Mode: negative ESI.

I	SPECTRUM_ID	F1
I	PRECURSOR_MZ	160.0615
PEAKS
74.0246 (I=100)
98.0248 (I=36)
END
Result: The ion is C6H10NO4-. May be an in-source fragment.
Peak formulas, by exact mass: m/z 98.0248 C4H4NO2- | m/z 74.0246 C2H4NO2-

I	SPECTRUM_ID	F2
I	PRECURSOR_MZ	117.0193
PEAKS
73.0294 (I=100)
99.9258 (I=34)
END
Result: The ion is C4H5O4-. May be an in-source fragment.
Peak formulas, by exact mass: m/z 73.0294 C3H5O2-

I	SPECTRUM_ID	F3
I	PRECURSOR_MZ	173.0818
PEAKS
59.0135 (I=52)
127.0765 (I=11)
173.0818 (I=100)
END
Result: The ion is C8H13O4-.
Peak formulas, by exact mass: m/z 173.0818 C8H13O4- (precursor) | m/z 127.0765 C7H11O2- | m/z 59.0135 C2H3O2-

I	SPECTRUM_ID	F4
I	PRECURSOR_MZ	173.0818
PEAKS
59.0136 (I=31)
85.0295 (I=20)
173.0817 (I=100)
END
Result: The ion is C8H13O4-.
Peak formulas, by exact mass: m/z 173.0817 C8H13O4- (precursor) | m/z 85.0295 C4H5O2- | m/z 59.0136 C2H3O2-

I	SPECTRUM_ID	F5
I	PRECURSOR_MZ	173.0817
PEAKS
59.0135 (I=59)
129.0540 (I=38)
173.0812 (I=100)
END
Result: The ion is C8H13O4-.
Peak formulas, by exact mass: m/z 173.0812 C8H13O4- (precursor) | m/z 59.0135 C2H3O2-

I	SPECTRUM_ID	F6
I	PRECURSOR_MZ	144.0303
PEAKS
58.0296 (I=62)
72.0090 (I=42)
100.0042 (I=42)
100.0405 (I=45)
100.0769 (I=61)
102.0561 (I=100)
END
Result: Ion C5H6NO4-, likely [M-H]- of C5H7NO4; structure open.
Peak formulas, by exact mass: m/z 100.0405 C4H6NO2- | m/z 100.0042 C3H2NO3- | m/z 72.0090 C2H2NO2- | m/z 58.0296 C2H4NO-

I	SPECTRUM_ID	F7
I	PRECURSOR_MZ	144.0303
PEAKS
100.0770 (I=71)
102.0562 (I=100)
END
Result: The ion is C5H6NO4-. A better scan would help confirm this. Much of the strong signal is not assigned to this ion.

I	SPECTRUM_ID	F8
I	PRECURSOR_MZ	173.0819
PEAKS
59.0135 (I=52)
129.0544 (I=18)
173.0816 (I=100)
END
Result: The ion is C8H13O4-.
Peak formulas, by exact mass: m/z 173.0816 C8H13O4- (precursor) | m/z 59.0135 C2H3O2-

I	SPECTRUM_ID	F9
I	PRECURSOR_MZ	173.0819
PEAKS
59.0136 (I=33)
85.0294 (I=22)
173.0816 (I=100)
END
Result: The ion is C8H13O4-.
Peak formulas, by exact mass: m/z 173.0816 C8H13O4- (precursor) | m/z 85.0294 C4H5O2- | m/z 59.0136 C2H3O2-

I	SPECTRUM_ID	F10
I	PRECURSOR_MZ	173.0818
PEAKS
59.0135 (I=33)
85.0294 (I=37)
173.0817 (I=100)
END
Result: The ion is C8H13O4-.
Peak formulas, by exact mass: m/z 173.0817 C8H13O4- (precursor) | m/z 85.0294 C4H5O2- | m/z 59.0135 C2H3O2-

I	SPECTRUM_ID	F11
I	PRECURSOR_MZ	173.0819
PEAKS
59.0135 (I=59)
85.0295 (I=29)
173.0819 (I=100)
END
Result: The ion is C8H13O4-.
Peak formulas, by exact mass: m/z 173.0819 C8H13O4- (precursor) | m/z 85.0295 C4H5O2- | m/z 59.0135 C2H3O2-

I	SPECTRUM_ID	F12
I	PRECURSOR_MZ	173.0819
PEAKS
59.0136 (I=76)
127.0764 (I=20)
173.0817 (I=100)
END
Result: The ion is C8H13O4-.
Peak formulas, by exact mass: m/z 173.0817 C8H13O4- (precursor) | m/z 127.0764 C7H11O2- | m/z 59.0136 C2H3O2-

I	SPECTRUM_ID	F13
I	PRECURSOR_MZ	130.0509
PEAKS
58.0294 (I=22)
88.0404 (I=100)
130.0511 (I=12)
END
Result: [M-H]- of C5H9NO3; best candidate, uncertain: N-acetylalanine, CC(=O)NC(C)C(=O)O. Class: Carboxylic acids and derivatives.
Peak formulas, by exact mass: m/z 130.0511 C5H8NO3- (precursor) | m/z 88.0404 C3H6NO2- | m/z 58.0294 C2H4NO-
Possible structures for C5H9NO3 [M-H]- (probability): N-acetylalanine, CC(=O)NC(C)C(=O)O (0.51) | N-Acetyl-beta-alanine, CC(=O)NCCC(=O)O (0.17) | none of these (0.32)

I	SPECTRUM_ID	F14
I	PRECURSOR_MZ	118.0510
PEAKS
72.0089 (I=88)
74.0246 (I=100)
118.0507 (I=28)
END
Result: C4H9NO3, seen as [M-H]-; assigned to threonine, CC(O)C(N)C(=O)O. Class: Carboxylic acids and derivatives.
Peak formulas, by exact mass: m/z 118.0507 C4H8NO3- (precursor) | m/z 74.0246 C2H4NO2- glycinate | m/z 72.0089 C2H2NO2-
Possible structures for C4H9NO3 [M-H]- (probability): threonine, CC(O)C(N)C(=O)O (0.93) | none of these (0.07)

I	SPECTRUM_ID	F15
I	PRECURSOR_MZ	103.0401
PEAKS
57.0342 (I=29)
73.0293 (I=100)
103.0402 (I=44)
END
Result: The ion is C4H7O3-.
Peak formulas, by exact mass: m/z 103.0402 C4H7O3- (precursor) | m/z 73.0293 C3H5O2- | m/z 57.0342 C3H5O-

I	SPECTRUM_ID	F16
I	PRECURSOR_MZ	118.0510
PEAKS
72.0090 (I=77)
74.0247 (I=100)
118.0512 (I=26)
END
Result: C4H9NO3, seen as [M-H]-; assigned to threonine, CC(O)C(N)C(=O)O. Class: Carboxylic acids and derivatives.
Peak formulas, by exact mass: m/z 118.0512 C4H8NO3- (precursor) | m/z 74.0247 C2H4NO2- glycinate | m/z 72.0090 C2H2NO2-
Possible structures for C4H9NO3 [M-H]- (probability): threonine, CC(O)C(N)C(=O)O (0.93) | none of these (0.07)

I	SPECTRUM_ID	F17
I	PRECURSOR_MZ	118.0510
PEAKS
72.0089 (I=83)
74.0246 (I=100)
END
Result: C4H9NO3, seen as [M-H]-; assigned to threonine, CC(O)C(N)C(=O)O.
Peak formulas, by exact mass: m/z 74.0246 C2H4NO2- glycinate | m/z 72.0089 C2H2NO2-
Possible structures for C4H9NO3 [M-H]- (probability): threonine, CC(O)C(N)C(=O)O (0.93) | none of these (0.07)

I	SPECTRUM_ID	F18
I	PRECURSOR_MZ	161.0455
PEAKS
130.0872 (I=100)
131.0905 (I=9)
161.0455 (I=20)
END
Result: Tentative composition C6H9O5-. Much of the strong signal is not assigned to this ion.

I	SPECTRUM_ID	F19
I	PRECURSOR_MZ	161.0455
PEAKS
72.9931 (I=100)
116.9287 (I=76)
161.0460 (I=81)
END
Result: The ion is C6H9O5-. Class: Fatty Acyls. A better scan would help confirm this.
Peak formulas, by exact mass: m/z 161.0460 C6H9O5- (precursor) | m/z 72.9931 C2HO3-

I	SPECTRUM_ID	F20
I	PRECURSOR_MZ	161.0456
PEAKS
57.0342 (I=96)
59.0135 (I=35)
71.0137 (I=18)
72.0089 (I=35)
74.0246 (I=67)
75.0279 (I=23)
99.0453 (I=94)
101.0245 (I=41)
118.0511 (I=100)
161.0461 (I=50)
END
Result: The ion is C6H9O5-.
Peak formulas, by exact mass: m/z 161.0461 C6H9O5- (precursor) | m/z 101.0245 C4H5O3- | m/z 99.0453 C5H7O2- | m/z 71.0137 C3H3O2- | m/z 59.0135 C2H3O2- | m/z 57.0342 C3H5O-

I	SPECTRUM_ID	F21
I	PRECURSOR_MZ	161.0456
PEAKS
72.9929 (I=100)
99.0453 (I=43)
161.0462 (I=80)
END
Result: The ion is C6H9O5-. A better scan would help confirm this.
Peak formulas, by exact mass: m/z 161.0462 C6H9O5- (precursor) | m/z 99.0453 C5H7O2- | m/z 72.9929 C2HO3-

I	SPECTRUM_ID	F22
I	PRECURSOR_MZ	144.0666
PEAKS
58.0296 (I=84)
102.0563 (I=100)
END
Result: The ion is C6H10NO3-. May be an in-source fragment.
Peak formulas, by exact mass: m/z 102.0563 C4H8NO2- | m/z 58.0296 C2H4NO-
